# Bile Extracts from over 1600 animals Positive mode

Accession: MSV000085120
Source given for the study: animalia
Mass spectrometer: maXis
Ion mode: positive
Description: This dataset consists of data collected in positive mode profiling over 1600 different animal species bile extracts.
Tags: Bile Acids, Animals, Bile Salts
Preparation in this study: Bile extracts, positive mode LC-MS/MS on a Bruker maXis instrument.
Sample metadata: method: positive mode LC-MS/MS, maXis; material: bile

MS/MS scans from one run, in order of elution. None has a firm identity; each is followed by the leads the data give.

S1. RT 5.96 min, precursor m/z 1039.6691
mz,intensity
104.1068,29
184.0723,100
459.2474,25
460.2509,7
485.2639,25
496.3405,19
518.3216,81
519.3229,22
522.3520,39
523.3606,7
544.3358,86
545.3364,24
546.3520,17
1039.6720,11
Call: Probably LPC 18:2, C26H50NO7P, as [2M+H]+. This ion alone may not settle the call.
Assigned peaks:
  104.1068 = C5H14NO+

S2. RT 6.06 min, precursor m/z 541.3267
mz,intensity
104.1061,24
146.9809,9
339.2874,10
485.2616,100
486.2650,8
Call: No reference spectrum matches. Formula: undetermined. Precursor loses C4H8 to 485.2616. Low-mass fragments fit 104.1061 C5H14NO+. Often a marker: 104.1061 (choline); isomers are possible.

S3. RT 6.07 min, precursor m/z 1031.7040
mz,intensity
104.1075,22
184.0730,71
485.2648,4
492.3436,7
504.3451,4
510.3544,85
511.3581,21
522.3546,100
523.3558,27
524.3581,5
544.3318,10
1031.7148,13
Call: Tentative composition C49H106N2NaO14P2+. This ion alone may not settle the call.
Assigned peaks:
  104.1075 = C5H14NO+

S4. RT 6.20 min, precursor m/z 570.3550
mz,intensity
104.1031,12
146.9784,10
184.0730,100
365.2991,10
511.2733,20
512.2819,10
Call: Tentative composition C30H53NO7P+.

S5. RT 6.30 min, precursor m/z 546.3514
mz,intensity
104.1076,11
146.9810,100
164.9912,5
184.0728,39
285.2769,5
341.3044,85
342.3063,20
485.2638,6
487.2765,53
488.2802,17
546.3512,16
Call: Probably LPC 18:0, C26H54NO7P, as [M+Na]+.
Assigned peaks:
  104.1076 = C5H14NO+
  146.9810 = C2H5NaO4P+
  164.9912 = C2H7NaO5P+
  285.2769 = C18H37O2+
  341.3044 = C21H41O3+
  487.2765 = C23H45NaO7P+ loss of C3H9N
  546.3512 = C26H54NNaO7P+ (precursor)

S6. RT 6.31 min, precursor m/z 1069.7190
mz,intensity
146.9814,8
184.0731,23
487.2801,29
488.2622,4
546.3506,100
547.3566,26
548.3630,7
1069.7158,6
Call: Ion formula C52H108N2NaO14P2+; adduct and structure open. Some main peaks are unassigned, so the spectrum may be mixed.

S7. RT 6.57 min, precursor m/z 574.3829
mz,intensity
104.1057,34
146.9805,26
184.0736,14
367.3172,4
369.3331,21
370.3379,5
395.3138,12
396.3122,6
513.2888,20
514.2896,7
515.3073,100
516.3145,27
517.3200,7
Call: Likely formula C28H58NO7P ([M+Na]+, ion C28H58NNaO7P+). Class: Glycerophospholipids.
Assigned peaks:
  104.1057 = C5H14NO+
  146.9805 = C2H5NaO4P+
  369.3331 = C23H45O3+
  396.3122 = C23H42NO4+ loss of C5H16NaO3P
  515.3073 = C25H49NaO7P+ loss of C3H9N

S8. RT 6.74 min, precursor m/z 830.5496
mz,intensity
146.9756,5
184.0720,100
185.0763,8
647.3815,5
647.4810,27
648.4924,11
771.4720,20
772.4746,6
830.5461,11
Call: Tentative composition C42H82NNaO11P+.
Assigned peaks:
  771.4720 = C39H73NaO11P+ loss of C3H9N
  830.5461 = C42H82NNaO11P+ (precursor)
